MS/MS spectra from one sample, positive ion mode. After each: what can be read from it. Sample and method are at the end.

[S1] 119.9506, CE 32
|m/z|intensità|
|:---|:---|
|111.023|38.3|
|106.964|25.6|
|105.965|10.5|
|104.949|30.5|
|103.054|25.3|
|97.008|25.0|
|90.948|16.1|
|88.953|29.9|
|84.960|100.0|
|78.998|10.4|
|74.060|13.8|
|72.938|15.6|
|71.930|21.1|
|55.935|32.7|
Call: Reads as inorganic or metal-containing ion. The spectrum may be mixed. Observed at 4.6 min.

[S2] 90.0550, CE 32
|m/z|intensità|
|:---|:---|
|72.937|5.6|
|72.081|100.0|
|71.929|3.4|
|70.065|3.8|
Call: The ion is C3H8NO2+. Some main peaks are unassigned, so the spectrum may be mixed. The spectrum may be mixed. Observed at 4.7 min.

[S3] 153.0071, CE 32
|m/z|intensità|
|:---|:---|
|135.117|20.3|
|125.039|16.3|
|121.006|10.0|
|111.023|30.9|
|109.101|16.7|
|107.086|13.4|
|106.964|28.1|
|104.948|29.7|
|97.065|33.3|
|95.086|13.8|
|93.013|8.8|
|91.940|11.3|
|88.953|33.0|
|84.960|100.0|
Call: Unknown. The spectrum may be mixed. Observed at 4.7 min.

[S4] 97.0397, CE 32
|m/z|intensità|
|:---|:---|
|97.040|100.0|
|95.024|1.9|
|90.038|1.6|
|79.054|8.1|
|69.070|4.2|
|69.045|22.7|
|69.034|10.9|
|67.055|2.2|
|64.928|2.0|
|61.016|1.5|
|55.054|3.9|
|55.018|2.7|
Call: Likely formula C4H4N2O ([M+H]+, ion C4H5N2O+). The spectrum may be mixed. Observed at 4.7 min.

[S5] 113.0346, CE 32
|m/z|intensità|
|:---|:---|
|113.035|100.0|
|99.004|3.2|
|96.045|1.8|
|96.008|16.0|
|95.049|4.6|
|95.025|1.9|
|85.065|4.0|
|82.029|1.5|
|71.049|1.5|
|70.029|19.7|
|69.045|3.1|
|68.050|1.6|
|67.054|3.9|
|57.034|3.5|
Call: Likely Uracil, O=c1cc[nH]c(=O)[nH]1 or a close isomer (C4H4N2O2, [M+H]+). The spectrum may be mixed. Observed at 4.7 min.
Ranked candidates for C4H4N2O2 [M+H]+: Uracil, O=c1cc[nH]c(=O)[nH]1 39%; other 61%
Peak assignments: 57.034: C3H5O+; 69.045: C3H5N2+; 70.029: C3H4NO+; 95.025: C4H3N2O+; 96.008: C4H2NO2+; 113.035: C4H5N2O2+ (precursor)

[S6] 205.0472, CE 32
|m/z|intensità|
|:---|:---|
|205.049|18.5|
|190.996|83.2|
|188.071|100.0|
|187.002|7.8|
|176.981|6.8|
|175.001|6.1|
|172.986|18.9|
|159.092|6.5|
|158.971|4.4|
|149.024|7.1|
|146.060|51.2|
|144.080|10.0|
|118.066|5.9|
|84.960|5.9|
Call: Not annotated. Observed at 4.7 min.

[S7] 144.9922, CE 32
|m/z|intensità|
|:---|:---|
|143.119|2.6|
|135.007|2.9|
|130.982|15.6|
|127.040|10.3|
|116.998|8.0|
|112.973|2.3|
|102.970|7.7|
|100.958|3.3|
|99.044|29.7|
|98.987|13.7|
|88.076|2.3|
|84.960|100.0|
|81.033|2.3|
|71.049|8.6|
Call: Reads as inorganic or metal-containing ion. The spectrum may be mixed. Observed at 4.7 min.

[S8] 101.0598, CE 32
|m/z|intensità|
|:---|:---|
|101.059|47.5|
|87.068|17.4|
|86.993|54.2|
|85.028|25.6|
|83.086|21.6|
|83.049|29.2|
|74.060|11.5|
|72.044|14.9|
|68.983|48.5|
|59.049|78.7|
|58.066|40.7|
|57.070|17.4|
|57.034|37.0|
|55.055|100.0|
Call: [M+H]+ of C5H8O2; best candidate, uncertain: Acetylacetone, CC(=O)CC(C)=O. The spectrum may be mixed. Observed at 4.7 min.
Ranked candidates for C5H8O2 [M+H]+: Acetylacetone, CC(=O)CC(C)=O 53%; Tiglic acid, CC=C(C)C(=O)O 4%; 4-pentenoic acid, C=CCCC(=O)O 3%; 3,3-Dimethylacrylic acid, CC(C)=CC(=O)O 3%; other 37%
Peak assignments: 55.055: C4H7+; 57.034: C3H5O+; 57.070: C4H9+; 59.049: C3H7O+; 83.049: C5H7O+; 85.028: C4H5O2+

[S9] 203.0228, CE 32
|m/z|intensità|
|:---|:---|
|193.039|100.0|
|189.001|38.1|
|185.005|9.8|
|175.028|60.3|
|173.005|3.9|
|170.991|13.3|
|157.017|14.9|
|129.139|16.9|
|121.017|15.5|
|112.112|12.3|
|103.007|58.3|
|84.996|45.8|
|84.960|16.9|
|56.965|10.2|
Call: Neutral losses: CO to 175.028. The spectrum may be mixed. Observed at 4.7 min.

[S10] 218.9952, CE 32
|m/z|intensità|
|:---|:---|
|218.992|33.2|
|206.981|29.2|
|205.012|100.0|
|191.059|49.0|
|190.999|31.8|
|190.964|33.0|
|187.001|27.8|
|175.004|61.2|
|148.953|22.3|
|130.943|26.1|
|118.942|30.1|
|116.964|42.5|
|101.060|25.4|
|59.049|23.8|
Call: Reads as metal adduct ion. The spectrum may be mixed. Observed at 4.7 min.

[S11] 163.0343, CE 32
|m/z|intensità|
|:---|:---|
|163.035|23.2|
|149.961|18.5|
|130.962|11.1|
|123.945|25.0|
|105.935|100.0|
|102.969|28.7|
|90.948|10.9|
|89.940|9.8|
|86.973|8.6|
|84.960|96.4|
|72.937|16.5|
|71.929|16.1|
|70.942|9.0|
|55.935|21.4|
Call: Reads as inorganic or metal-containing ion. The spectrum may be mixed. Observed at 4.7 min.

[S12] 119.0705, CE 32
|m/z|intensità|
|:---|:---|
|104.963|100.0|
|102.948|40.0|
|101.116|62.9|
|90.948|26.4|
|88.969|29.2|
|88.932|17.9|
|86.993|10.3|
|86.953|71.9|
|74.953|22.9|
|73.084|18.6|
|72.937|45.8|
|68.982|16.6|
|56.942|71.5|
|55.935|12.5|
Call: The ion is C5H11O3+. Another ion of the same compound would help confirm this. Some main peaks are unassigned, so the spectrum may be mixed. The spectrum may be mixed. Observed at 4.7 min.

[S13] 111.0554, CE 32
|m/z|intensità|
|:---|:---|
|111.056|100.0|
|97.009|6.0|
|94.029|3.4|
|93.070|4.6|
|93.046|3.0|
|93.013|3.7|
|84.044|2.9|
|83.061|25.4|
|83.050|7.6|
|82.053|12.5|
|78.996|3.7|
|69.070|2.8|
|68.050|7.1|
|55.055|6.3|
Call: Likely formula C5H6N2O ([M+H]+, ion C5H7N2O+). The spectrum may be mixed. Observed at 4.7 min.
Ranked candidates for C5H6N2O [M+H]+: Imidazole-4-acetaldehyde, O=CCc1c[nH]cn1 44%; other 56%
Peak assignments: 55.055: C4H7+; 68.050: C4H6N+; 83.061: C4H7N2+; 84.044: C4H6NO+; 93.046: C5H5N2+; 94.029: C5H4NO+; 111.056: C5H7N2O+ (precursor)

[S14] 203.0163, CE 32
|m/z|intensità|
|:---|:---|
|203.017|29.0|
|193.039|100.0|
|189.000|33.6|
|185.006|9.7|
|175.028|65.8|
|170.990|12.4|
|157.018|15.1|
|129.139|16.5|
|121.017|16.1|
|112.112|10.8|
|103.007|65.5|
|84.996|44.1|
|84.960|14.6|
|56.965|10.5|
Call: The ion is C5H8NaO7+. A better scan would help confirm this. Some main peaks are unassigned, so the spectrum may be mixed. The spectrum may be mixed. Observed at 4.7 min.

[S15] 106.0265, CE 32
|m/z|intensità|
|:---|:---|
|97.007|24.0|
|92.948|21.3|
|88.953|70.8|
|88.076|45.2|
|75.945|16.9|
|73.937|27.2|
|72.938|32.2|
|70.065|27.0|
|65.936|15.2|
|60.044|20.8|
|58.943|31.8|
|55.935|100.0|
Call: No annotation. Observed at 4.7 min.

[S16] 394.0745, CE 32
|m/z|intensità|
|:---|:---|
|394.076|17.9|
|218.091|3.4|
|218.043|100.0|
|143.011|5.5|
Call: Ion formula probably C15H17NNaO10+. Observed at 4.7 min.
Peak assignments: 143.011: C7H4NaO2+; 218.043: C9H9NNaO4+; 394.076: C15H17NNaO10+ (precursor)

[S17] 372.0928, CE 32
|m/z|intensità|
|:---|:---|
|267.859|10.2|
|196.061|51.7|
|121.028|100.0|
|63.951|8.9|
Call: Likely formula C15H17NO10 ([M+H]+, ion C15H18NO10+). Observed at 4.7 min.
Ranked candidates for C15H17NO10 [M+H]+: salicyluric beta-glucuronide, O=C(CNC(=O)c1ccccc1O)OC1OC(C(=O)O)C(O)C(O)C1O 30%; O=C(O)CNC(=O)c1ccccc1OC1OC(C(=O)O)C(O)C(O)C1O 9%; O=C(O)CNC(=O)c1ccc(OC2OC(C(=O)O)C(O)C(O)C2O)cc1 (in silico) 4%; other 57%
Peak assignments: 121.028: C7H5O2+; 196.061: C9H10NO4+

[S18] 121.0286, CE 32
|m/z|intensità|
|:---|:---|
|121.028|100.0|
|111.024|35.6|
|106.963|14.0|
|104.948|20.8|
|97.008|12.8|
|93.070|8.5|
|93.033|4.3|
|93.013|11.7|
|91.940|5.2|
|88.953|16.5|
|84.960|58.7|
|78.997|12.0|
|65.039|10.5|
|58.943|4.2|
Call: The ion is C7H5O2+. May be an in-source fragment. Some main peaks are unassigned, so the spectrum may be mixed. The spectrum may be mixed. Observed at 4.7 min.

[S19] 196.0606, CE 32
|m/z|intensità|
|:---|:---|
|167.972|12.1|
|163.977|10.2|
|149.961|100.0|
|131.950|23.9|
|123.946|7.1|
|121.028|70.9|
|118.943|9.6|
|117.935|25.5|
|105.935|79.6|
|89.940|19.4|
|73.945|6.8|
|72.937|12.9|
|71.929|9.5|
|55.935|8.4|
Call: The ion is C9H10NO4+. Some main peaks are unassigned, so the spectrum may be mixed. The spectrum may be mixed. Observed at 4.7 min.

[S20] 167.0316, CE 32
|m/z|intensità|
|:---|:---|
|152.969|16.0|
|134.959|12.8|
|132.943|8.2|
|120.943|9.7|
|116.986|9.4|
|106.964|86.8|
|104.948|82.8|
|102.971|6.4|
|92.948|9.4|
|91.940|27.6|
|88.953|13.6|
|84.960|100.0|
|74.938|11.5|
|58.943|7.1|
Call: Ion formula probably C6H8NaO4+. Another ion of the same compound would help confirm this. Some main peaks are unassigned, so the spectrum may be mixed. The spectrum may be mixed. Observed at 4.7 min.

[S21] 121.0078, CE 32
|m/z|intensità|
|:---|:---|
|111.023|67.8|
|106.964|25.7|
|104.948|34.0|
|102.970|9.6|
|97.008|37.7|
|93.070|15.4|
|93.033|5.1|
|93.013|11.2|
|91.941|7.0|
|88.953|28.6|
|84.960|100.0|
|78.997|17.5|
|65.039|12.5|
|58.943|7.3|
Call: Reads as inorganic or metal-containing ion. A better scan would help confirm this. The spectrum may be mixed. Observed at 4.7 min.

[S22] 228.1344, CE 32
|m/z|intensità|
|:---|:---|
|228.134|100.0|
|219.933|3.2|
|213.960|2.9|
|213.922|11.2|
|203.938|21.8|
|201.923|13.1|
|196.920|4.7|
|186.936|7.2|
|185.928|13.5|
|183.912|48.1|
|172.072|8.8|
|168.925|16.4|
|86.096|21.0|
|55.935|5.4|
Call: The ion is C10H18N3O3+. A better scan would help confirm this. The spectrum may be mixed. Observed at 4.8 min.

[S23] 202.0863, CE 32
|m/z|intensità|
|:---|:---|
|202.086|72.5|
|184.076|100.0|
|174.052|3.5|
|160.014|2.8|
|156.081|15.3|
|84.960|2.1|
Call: Neutral losses: H2O to 184.076, CH2O2 to 156.081. Formula candidates: C12H12NO2+ (56% of fragment height). The first would be C12H11NO2 as [M+H]+. Under C12H12NO2+: peaks explained: 184.076 C12H10NO+, 156.081 C11H10N+. Observed at 4.8 min.

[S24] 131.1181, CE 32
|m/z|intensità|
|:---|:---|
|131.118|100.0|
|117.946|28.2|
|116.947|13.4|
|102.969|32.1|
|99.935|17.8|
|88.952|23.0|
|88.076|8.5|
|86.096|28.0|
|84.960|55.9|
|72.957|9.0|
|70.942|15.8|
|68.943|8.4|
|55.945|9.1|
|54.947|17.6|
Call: Reads as inorganic or metal-containing ion. The spectrum may be mixed. Observed at 4.8 min.

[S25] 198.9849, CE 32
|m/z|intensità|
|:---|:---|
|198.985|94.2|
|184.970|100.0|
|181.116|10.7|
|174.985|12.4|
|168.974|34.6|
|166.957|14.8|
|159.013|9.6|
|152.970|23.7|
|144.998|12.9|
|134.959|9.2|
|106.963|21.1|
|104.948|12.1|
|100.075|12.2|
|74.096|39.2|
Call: Reads as inorganic or metal-containing ion. The spectrum may be mixed. Observed at 4.8 min.

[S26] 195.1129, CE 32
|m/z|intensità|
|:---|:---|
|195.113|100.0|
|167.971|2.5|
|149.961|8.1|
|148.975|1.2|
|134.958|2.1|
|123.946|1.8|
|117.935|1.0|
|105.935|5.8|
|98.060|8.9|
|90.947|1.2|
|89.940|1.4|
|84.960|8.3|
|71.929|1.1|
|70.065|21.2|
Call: Ion formula probably C10H15N2O2+. Observed at 4.8 min.
Ranked candidates for C10H14N2O2 [M+H]+: O=C1C2CCCN2C(=O)C2CCCN12 22%; other 78%
Peak assignments: 70.065: C4H8N+; 98.060: C5H8NO+; 195.113: C10H15N2O2+ (precursor)

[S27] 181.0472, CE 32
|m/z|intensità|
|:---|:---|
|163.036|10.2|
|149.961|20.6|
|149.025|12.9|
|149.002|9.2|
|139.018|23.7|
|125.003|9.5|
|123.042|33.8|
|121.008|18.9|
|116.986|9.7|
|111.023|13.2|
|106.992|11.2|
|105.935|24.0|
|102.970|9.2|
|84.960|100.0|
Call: Ion formula probably C7H10NaO4+. Another ion of the same compound would help confirm this. Some main peaks are unassigned, so the spectrum may be mixed. The spectrum may be mixed. Observed at 4.8 min.

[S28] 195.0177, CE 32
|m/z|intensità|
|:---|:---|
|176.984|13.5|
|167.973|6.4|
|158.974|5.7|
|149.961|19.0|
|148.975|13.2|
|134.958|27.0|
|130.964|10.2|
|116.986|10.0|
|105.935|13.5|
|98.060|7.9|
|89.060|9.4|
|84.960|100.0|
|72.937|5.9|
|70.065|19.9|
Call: Reads as inorganic or metal-containing ion. The spectrum may be mixed. Observed at 4.8 min.

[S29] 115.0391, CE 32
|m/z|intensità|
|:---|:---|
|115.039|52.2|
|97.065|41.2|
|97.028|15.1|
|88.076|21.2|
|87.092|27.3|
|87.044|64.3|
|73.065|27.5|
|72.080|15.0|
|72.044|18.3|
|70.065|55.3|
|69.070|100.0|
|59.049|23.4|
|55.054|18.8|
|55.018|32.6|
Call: Neutral losses: CO to 87.044, C2H4O2 to 55.018. Low-mass fragments fit 87.044 C4H7O2+, 59.049 C3H7O+, 55.054 C4H7+, 55.018 C3H3O+. The spectrum may be mixed. Observed at 4.8 min.

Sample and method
Species: Homo sapiens
Mass spectrometer: Thermo Q Exactive HF-X Orbitrap
Study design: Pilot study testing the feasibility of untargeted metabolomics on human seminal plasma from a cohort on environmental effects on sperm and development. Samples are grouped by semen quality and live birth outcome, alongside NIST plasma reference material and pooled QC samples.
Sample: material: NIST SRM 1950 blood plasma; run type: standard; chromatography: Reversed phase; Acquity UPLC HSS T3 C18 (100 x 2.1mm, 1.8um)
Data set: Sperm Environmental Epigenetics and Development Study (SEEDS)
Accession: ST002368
